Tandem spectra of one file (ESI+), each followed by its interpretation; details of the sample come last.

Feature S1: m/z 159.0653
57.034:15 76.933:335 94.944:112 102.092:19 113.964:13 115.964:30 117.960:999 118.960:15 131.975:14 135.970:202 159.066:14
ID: Likely inorganic or metal-containing ion. (p = 0.80). It comes off at 6.8 min.

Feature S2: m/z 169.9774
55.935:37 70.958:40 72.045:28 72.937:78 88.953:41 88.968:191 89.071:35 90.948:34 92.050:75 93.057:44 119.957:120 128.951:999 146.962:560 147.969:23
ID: Likely inorganic or metal-containing ion. (p = 0.80). It comes off at 6.7 min.

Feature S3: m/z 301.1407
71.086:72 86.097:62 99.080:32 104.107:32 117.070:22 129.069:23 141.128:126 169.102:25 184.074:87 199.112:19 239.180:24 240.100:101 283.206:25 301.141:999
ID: Fragments with one fitting formula: 141.128 C9H17O+, 129.069 C10H9+, 117.070 C9H9+, 104.107 C5H14NO+, 99.080 C6H11O+, 86.097 C5H12N+, 71.086 C5H11+. Commonly read as 104.107 (choline), though other structures fit. It comes off at 6.7 min.

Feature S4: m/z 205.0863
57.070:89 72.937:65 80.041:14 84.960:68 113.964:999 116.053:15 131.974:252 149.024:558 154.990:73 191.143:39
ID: Precursor loses C4H8 to 149.024. Composition C12H13O3+; not identified further. Much of the strong signal is not assigned to this ion. It comes off at 6.8 min.

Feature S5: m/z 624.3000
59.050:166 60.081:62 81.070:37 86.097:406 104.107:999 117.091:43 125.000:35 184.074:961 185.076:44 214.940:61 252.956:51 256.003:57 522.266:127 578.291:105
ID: Fragments with one fitting formula: 104.107 C5H14NO+, 86.097 C5H12N+, 60.081 C3H10N+, 59.050 C3H7O+. Commonly read as 104.107 (choline), though other structures fit. It comes off at 6.9 min.

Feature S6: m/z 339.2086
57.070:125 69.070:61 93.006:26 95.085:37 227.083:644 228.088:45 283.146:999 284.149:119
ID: Precursor loses C4H8 to 283.146. Fragments with one fitting formula: 69.070 C5H9+, 57.070 C4H9+. Ranked ion formulas (unconfirmed): C19H32O3P+ 0.22; C20H32ClO2+ 0.12. It comes off at 6.8 min.

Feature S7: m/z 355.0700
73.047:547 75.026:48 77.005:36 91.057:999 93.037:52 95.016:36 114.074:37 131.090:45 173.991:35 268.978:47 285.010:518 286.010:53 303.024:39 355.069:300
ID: Likely siloxane background ion. (p = 0.95). It comes off at 6.8 min.

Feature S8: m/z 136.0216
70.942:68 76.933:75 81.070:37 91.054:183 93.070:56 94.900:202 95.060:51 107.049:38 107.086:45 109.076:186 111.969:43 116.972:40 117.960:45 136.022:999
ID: Likely inorganic or metal-containing ion. This scan alone may not settle the call. (p = 0.78). It comes off at 6.8 min.

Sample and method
Species: Mus musculus
Mass spectrometer: Q Exactive
Preparation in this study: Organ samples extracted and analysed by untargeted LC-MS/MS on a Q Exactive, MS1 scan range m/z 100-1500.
Sample metadata: sex: female; material: blood
Data set: ABX 3D Mouse Plates 22-28
Repository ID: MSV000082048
